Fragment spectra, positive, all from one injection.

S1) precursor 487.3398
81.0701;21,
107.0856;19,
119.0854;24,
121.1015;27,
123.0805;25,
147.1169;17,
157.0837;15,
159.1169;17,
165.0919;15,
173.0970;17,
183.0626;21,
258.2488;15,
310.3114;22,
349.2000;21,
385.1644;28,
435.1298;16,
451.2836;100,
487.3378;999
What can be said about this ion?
By mass alone: 165.0919 C10H13O2+, 159.1169 C12H15+, 147.1169 C11H15+, 123.0805 C8H11O+, 121.1015 C9H13+, 119.0854 C9H11+, 107.0856 C8H11+, 81.0701 C6H9+. It comes off at 10.5 min.

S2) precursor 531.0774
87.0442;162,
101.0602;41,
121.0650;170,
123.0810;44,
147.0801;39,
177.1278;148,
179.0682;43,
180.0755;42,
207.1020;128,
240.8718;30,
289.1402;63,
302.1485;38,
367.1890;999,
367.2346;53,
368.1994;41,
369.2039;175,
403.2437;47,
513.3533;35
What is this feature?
By mass alone: 121.0650 C8H9O+, 87.0442 C4H7O2+. It comes off at 10.7 min.

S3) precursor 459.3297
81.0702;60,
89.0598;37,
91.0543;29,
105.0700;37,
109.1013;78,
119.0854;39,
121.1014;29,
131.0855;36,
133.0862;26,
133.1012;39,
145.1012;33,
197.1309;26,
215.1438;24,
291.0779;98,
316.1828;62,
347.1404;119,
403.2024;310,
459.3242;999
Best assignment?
By mass alone: 145.1012 C11H13+, 133.1012 C10H13+, 133.0862 C6H13O3+, 131.0855 C10H11+, 121.1014 C9H13+, 119.0854 C9H11+, 109.1013 C8H13+, 105.0700 C8H9+, 91.0543 C7H7+, 89.0598 C4H9O2+, 81.0702 C6H9+. It comes off at 10.7 min.

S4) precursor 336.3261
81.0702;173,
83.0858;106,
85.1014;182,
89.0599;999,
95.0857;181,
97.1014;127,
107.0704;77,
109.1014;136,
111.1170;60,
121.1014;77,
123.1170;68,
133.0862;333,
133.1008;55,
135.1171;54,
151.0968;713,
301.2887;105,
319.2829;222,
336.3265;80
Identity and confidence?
The ion is C22H42NO+. This scan alone may not settle the call. Much of the strong signal is not assigned to this ion. It comes off at 10.9 min.

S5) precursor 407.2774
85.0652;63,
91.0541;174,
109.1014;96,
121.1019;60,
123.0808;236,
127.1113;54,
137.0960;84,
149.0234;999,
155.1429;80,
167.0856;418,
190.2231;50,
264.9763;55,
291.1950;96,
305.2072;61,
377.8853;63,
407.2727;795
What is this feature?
Formula candidates: C22H40NaO5+, score 0.16. By mass alone: 137.0960 C9H13O+, 123.0808 C8H11O+, 121.1019 C9H13+, 109.1014 C8H13+, 91.0541 C7H7+, 85.0652 C5H9O+. Commonly read as 91.0541 (benzyl or tropylium), though other structures fit. It comes off at 11.0 min.

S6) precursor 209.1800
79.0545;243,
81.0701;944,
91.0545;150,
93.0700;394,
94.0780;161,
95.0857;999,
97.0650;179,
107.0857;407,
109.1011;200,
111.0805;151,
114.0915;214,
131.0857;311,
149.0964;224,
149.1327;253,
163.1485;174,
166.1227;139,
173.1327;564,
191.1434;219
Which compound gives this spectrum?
Unassigned. It comes off at 11.3 min.

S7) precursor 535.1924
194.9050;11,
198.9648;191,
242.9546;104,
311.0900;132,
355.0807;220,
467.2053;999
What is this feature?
Formula candidates: C23H36O12P+, score 0.23. It comes off at 11.6 min.

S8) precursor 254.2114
81.0702;413 (C6H9+),
87.0442;461 (C4H7O2+),
93.0701;169 (C7H9+),
95.0857;490 (C7H11+),
107.0856;130 (C8H11+),
109.1013;384 (C8H13+),
119.0856;121 (C9H11+),
121.1013;296 (C9H13+),
123.1172;64 (C9H15+),
133.1015;123 (C10H13+),
135.1171;252 (C10H15+),
137.0960;145 (C9H13O+),
145.1018;126,
172.0970;999,
201.1637;269 (C15H21+),
219.1755;59 (C15H23O+),
237.1863;259,
254.2116;288 (C15H28NO2+ (precursor))
Annotation?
Best ion formula, uncertain: C15H28NO2+. It comes off at 11.7 min.

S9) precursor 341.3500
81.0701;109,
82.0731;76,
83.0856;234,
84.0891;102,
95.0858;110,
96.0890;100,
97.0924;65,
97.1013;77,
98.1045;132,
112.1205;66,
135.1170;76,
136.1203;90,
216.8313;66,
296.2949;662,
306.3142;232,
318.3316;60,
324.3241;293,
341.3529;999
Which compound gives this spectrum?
Precursor loses NH3 to 324.3241, H2O + NH3 to 306.3142. By mass alone: 135.1170 C10H15+, 97.1013 C7H13+, 95.0858 C7H11+, 83.0856 C6H11+, 81.0701 C6H9+. It comes off at 12.4 min.

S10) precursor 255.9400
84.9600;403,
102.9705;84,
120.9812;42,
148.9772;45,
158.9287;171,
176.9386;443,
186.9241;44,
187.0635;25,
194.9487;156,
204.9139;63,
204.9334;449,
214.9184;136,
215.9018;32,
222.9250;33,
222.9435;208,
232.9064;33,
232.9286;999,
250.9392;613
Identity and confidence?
Likely inorganic or metal-containing ion. It comes off at 13.2 min.

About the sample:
Organism or sample type: Pseudo-nitzschia galaxiae
Instrument: Q-Exactive
Study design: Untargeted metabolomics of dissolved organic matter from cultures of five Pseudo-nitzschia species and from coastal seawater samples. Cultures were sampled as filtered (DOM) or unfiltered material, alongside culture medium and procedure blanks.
Extract: filtered (DOM)
Material: culture dissolved organic matter
Dataset: Pseudonitzschia Metabolomes
MassIVE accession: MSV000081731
